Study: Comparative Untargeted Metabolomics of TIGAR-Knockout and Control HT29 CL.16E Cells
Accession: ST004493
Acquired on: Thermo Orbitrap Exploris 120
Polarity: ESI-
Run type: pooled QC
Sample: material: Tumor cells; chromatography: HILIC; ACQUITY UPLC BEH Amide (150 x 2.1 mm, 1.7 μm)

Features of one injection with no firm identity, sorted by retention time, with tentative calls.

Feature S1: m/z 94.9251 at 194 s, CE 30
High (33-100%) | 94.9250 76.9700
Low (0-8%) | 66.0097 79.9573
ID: Likely inorganic or metal-containing ion. Confidence 0.80.

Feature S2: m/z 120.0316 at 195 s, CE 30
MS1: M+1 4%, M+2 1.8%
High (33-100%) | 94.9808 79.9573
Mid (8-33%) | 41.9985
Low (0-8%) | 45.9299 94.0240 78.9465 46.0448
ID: Composition C4H2N5-; not identified further. This scan alone may not settle the call. Much of the strong signal is not assigned to this ion.

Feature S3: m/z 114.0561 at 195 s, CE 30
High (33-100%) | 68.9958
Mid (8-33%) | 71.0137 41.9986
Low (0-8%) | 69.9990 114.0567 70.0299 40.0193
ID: Composition C5H8NO2-; not identified further. Much of the strong signal is not assigned to this ion. The spectrum may be mixed.

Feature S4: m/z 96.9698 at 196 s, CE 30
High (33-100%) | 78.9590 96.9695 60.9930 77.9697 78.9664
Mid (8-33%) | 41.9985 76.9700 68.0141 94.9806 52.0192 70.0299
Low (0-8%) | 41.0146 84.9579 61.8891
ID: CH2ClO3-; most likely CH3ClO3 as [M-H]-. No structure assigned. Class: Carboxylic acids and derivatives. Confidence 0.74.
Structure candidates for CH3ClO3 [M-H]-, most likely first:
chloromethanetriol, OC(O)(O)Cl 0.28
dihydroxymethyl hypochlorite, OC(O)OCl 0.07
OOC(O)Cl (in silico) 0.06
something else 0.59
Fragment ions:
96.9695 = precursor
78.9590 = CClO2- (loss of H2O)
60.9930 = CHO3- (loss of HCl)

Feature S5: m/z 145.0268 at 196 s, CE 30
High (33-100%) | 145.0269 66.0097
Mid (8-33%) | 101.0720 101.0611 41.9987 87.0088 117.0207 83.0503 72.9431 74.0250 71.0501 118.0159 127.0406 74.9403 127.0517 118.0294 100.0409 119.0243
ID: Best ion formula, uncertain: C5HN6-. The call may need more than this one scan. The spectrum may be mixed.

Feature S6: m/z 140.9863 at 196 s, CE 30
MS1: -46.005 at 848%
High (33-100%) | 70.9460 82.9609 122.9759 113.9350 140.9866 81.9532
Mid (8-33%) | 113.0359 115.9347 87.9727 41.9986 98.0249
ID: Composition C2H5O5S-; not identified further. This ion alone may not settle the call. Much of the strong signal is not assigned to this ion.

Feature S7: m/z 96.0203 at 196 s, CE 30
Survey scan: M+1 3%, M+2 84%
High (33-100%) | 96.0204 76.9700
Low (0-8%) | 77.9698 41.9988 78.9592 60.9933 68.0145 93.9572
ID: Likely inorganic or metal-containing ion. Confidence 0.80.

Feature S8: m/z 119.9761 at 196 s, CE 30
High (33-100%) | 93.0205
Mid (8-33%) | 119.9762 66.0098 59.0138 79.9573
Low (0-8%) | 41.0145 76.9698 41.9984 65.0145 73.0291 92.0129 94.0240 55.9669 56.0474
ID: Composition C2H2NO3S-; not identified further. This ion alone may not settle the call. The spectrum may be mixed.

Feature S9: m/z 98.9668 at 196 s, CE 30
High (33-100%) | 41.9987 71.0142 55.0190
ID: Best ion formula, uncertain: CH2ClO3-. What was isolated is the M+2 isotope of that ion.

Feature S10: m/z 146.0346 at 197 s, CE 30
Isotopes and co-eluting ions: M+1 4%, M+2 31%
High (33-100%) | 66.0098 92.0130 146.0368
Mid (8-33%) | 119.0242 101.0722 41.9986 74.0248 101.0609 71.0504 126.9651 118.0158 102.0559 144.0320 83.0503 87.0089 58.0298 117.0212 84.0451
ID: Precursor loses HCN to 119.0242. Low-mass fragments fit 87.0089 C3H3O3-, 83.0503 C5H7O-, 74.0248 C2H4NO2-. No confident formula. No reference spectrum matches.

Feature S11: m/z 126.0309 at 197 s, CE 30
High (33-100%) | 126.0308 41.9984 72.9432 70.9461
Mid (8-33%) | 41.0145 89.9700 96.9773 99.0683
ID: C4H4N3O2-; most likely C4H5N3O2 as [M-H]-. No structure assigned. The spectrum may be mixed.

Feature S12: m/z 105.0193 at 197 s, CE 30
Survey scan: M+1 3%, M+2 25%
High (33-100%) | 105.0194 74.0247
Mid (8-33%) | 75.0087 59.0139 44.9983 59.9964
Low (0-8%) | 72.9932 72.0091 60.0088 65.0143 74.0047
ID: Composition C3H5O4-; not identified further.

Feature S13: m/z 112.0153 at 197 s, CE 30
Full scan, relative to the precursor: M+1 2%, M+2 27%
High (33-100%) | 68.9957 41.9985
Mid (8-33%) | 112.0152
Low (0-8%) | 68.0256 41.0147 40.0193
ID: C3H2N3O2-; most likely C3H3N3O2 as [M-H]-. No structure assigned. Much of the strong signal is not assigned to this ion.

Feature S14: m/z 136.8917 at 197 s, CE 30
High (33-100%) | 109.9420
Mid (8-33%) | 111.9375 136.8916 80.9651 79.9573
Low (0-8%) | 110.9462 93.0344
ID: Likely inorganic or metal-containing ion. Confidence 0.80. The spectrum may be mixed.

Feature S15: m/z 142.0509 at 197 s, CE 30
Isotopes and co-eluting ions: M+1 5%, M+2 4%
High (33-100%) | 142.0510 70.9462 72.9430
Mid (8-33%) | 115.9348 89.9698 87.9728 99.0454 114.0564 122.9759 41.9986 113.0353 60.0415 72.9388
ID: Precursor loses CO to 114.0564, HNCO to 99.0454. Low-mass fragments fit 114.0564 C5H8NO2-, 113.0353 C4H5N2O2-, 99.0454 C5H7O2-. No confident formula. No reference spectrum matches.

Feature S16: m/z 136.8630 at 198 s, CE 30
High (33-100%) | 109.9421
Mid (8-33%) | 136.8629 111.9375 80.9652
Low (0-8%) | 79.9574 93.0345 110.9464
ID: Likely inorganic or metal-containing ion. Confidence 0.80. The spectrum may be mixed.

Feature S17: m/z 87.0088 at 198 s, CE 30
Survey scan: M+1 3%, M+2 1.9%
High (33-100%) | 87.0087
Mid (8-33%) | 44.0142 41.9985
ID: Composition C3H3O3-; not identified further. This scan alone may not settle the call.

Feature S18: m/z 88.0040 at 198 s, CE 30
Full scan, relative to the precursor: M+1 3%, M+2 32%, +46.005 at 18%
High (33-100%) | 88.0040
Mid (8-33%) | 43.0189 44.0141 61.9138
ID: Best ion formula, uncertain: C2H2NO3-.

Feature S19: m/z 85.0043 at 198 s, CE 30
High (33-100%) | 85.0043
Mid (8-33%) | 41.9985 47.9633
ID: Best ion formula, uncertain: C2HN2O2-. This scan alone may not settle the call. Confidence 0.70. The spectrum may be mixed.
Fragment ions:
85.0043 = precursor
41.9985 = CNO- (loss of HNCO)

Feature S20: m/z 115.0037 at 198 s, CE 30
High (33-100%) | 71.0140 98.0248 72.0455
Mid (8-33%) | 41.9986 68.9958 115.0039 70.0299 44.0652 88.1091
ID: Composition C4H3O4-; not identified further. The spectrum may be mixed.

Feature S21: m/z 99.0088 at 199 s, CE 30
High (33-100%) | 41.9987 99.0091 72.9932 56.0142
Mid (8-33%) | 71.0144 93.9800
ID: C4H3O3-; most likely C4H4O3 as [M-H]-. No structure assigned. The spectrum may be mixed.

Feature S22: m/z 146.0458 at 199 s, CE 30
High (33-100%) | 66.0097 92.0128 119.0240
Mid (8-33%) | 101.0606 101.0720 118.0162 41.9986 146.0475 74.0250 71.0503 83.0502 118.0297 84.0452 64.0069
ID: Composition C5H8NO4-; not identified further. The spectrum may be mixed.

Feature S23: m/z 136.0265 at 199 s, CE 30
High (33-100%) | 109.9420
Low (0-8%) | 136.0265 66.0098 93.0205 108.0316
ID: C4H2N5O-; most likely C4H3N5O as [M-H]-. No structure assigned. The spectrum may be mixed.

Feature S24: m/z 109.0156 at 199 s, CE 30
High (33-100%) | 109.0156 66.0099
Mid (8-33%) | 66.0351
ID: C3HN4O-; most likely C3H2N4O as [M-H]-. No structure assigned. Confidence 0.86. The spectrum may be mixed.

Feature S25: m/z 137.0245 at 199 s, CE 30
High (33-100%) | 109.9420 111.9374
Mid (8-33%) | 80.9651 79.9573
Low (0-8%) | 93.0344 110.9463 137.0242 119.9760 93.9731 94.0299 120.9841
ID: C7H5O3-; most likely C7H6O3 as [M-H]-. No structure assigned. The spectrum may be mixed.
